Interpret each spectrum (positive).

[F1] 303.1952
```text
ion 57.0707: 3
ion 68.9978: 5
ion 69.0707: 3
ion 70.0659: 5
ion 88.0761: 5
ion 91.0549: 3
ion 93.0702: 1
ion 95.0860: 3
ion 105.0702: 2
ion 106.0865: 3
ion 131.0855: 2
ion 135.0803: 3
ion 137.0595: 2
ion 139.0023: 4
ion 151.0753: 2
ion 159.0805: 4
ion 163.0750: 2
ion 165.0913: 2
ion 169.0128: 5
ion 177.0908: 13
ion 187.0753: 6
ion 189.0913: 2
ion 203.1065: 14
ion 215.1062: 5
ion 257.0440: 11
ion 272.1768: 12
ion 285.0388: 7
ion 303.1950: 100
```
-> Fragments with one fitting formula: 135.0803 C9H11O+, 131.0855 C10H11+, 105.0702 C8H9+, 95.0860 C7H11+, 93.0702 C7H9+, 88.0761 C4H10NO+. No confident formula. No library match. Energy setting: 27.5.

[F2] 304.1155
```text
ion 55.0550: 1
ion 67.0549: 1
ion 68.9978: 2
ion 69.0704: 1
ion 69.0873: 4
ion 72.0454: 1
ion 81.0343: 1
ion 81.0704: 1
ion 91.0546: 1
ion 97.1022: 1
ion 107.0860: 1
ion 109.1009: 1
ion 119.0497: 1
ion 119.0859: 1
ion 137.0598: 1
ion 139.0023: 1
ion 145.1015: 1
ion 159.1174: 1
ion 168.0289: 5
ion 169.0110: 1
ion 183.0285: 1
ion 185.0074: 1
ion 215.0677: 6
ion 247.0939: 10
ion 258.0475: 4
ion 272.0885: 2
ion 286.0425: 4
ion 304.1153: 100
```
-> Ion C14H19NNaO5+, likely [M+Na]+ of C14H19NO5; structure open. (p = 0.75). Energy setting: 27.5.
Assigned peaks: 304.1153: precursor; 247.0939: C12H16NaO4+ (loss of C2H3NO); 215.0677: C11H12NaO3+ (loss of C3H7NO2); 183.0285: C8H7O5+; 169.0110: C5H6NaO5+; 168.0289: C7H6NO4+; 159.1174: C12H15+; 145.1015: C11H13+; 137.0598: C8H9O2+; 119.0859: C9H11+; 119.0497: C8H7O+; 109.1009: C8H13+; 107.0860: C8H11+; 97.1022: C7H13+; 91.0546: C7H7+; 81.0704: C6H9+; 81.0343: C5H5O+; 72.0454: C3H6NO+; 69.0704: C5H9+; 68.9978: C3HO2+; 67.0549: C5H7+; 55.0550: C4H7+

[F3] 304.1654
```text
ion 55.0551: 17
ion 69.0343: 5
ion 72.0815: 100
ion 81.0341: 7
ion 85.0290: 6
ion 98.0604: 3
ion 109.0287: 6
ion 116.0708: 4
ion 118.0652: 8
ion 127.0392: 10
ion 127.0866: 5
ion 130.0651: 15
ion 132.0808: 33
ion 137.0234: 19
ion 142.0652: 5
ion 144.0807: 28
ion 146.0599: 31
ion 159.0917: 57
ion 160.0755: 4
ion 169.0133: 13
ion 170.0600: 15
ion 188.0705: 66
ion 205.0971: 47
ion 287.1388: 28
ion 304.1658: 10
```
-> Likely Val-trp, CC(C)C(N)C(=O)NC(Cc1c[nH]c2ccccc12)C(=O)O or a close isomer (C16H21N3O3, [M+H]+). Likely class: Carboxylic acids and derivatives. (p = 0.82). Energy setting: 27.5.
Assigned peaks: 304.1658: precursor; 287.1388: C16H19N2O3+ (loss of NH3); 205.0971: C11H13N2O2+ (loss of C5H9NO); 188.0705: C11H10NO2+; 170.0600: C11H8NO+; 159.0917: C10H11N2+; 146.0599: C9H8NO+; 144.0807: C10H10N+; 142.0652: C10H8N+; 137.0234: C7H5O3+; 132.0808: C9H10N+; 130.0651: C9H8N+; 127.0866: C6H11N2O+; 127.0392: C6H7O3+; 118.0652: C8H8N+; 116.0708: C5H10NO2+; 109.0287: C6H5O2+; 85.0290: C4H5O2+; 81.0341: C5H5O+; 72.0815: C4H10N+; 69.0343: C4H5O+; 55.0551: C4H7+
Ranked candidates for C16H21N3O3 [M+H]+: Val-trp, CC(C)C(N)C(=O)NC(Cc1c[nH]c2ccccc12)C(=O)O: 82%; something else: 18%

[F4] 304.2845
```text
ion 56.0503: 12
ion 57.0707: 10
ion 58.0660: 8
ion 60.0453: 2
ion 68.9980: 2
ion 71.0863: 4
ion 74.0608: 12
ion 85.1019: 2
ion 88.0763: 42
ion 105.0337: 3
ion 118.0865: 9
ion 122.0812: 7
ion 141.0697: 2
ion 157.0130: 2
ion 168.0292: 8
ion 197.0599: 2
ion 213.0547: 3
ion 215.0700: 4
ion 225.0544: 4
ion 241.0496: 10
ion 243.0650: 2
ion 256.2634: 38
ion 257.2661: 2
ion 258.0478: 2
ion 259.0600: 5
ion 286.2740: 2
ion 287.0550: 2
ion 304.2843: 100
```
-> Tentatively N,N-bis(2-hydroxyethyl)tridecan-1-amine oxide, CCCCCCCCCCCCC[N+]([O-])(CCO)CCO or a related isomer (C17H37NO3, [M+H]+). Likely class: Organonitrogen compounds. (p = 0.53). Energy setting: 27.5.
Assigned peaks: 304.2843: precursor; 286.2740: C17H36NO2+ (loss of H2O); 256.2634: C16H34NO+ (loss of CH4O2); 122.0812: C4H12NO3+; 118.0865: C5H12NO2+; 88.0763: C4H10NO+; 85.1019: C6H13+; 74.0608: C3H8NO+; 71.0863: C5H11+; 60.0453: C2H6NO+; 58.0660: C3H8N+; 57.0707: C4H9+; 56.0503: C3H6N+
Ranked candidates for C17H37NO3 [M+H]+: N,N-bis(2-hydroxyethyl)tridecan-1-amine oxide, CCCCCCCCCCCCC[N+]([O-])(CCO)CCO: 53%; something else: 47%

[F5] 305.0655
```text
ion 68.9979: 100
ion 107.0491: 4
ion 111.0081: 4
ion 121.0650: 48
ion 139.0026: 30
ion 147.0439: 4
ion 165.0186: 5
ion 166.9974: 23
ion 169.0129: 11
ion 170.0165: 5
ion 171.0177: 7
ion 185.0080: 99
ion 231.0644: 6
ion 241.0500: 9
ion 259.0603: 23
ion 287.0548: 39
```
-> Tentatively O=C1CC(c2ccc(O)cc2)Oc2c(O)c(O)c(O)c(O)c21 or a related isomer (C15H12O7, [M+H]+). (p = 0.51). Energy setting: 27.5.
Assigned peaks: 287.0548: C15H11O6+ (loss of H2O); 259.0603: C14H11O5+ (loss of CH2O2); 241.0500: C14H9O4+ (loss of CH2O2 + H2O); 185.0080: C7H5O6+; 169.0129: C7H5O5+; 165.0186: C8H5O4+; 147.0439: C9H7O2+; 121.0650: C8H9O+; 111.0081: C5H3O3+; 68.9979: C3HO2+
Ranked candidates for C15H12O7 [M+H]+: O=C1CC(c2ccc(O)cc2)Oc2c(O)c(O)c(O)c(O)c21: 27%; O=C(C=Cc1ccc(O)cc1)c1c(O)c(O)c(O)c(O)c1O: 5%; something else: 68%

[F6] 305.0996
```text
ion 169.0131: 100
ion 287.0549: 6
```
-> Ranked ion formulas (unconfirmed): C9H22O9P+, score 0.66; C14H18NaO6+, score 0.34. Top candidate: [M+H]+ of C9H21O9P. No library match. Energy setting: 27.5.

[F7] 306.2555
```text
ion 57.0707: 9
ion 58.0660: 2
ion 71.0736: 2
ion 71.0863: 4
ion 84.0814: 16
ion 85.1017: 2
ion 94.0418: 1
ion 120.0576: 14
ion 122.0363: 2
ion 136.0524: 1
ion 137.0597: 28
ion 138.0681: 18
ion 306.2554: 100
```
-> Fragments with one fitting formula: 85.1017 C6H13+, 84.0814 C5H10N+. No confident formula. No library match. Energy setting: 27.5.

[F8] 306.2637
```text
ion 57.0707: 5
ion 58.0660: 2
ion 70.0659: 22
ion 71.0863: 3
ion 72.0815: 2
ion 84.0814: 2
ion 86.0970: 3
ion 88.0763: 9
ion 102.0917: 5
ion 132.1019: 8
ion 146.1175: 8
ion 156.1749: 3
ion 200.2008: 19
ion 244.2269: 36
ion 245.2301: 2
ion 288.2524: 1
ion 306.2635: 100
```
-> Tentatively 2-[2-[2-(2-hydroxyethoxy)ethyl-octylamino]ethoxy]ethanol, CCCCCCCCN(CCOCCO)CCOCCO (C16H35NO4, [M+H]+). (p = 0.59). Energy setting: 27.5.
Assigned peaks: 306.2635: precursor; 244.2269: C14H30NO2+ (loss of C2H6O2); 200.2008: C12H26NO+; 156.1749: C10H22N+; 146.1175: C7H16NO2+; 132.1019: C6H14NO2+; 102.0917: C5H12NO+; 88.0763: C4H10NO+; 86.0970: C5H12N+; 84.0814: C5H10N+; 72.0815: C4H10N+; 71.0863: C5H11+; 70.0659: C4H8N+; 58.0660: C3H8N+; 57.0707: C4H9+
Ranked candidates for C16H35NO4 [M+H]+: 2-[2-[2-(2-hydroxyethoxy)ethyl-octylamino]ethoxy]ethanol, CCCCCCCCN(CCOCCO)CCOCCO: 59%; something else: 41%

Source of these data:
Species named by the depositors: Scutellaria barbata
Mass spectrometer: Q Exactive
Dataset: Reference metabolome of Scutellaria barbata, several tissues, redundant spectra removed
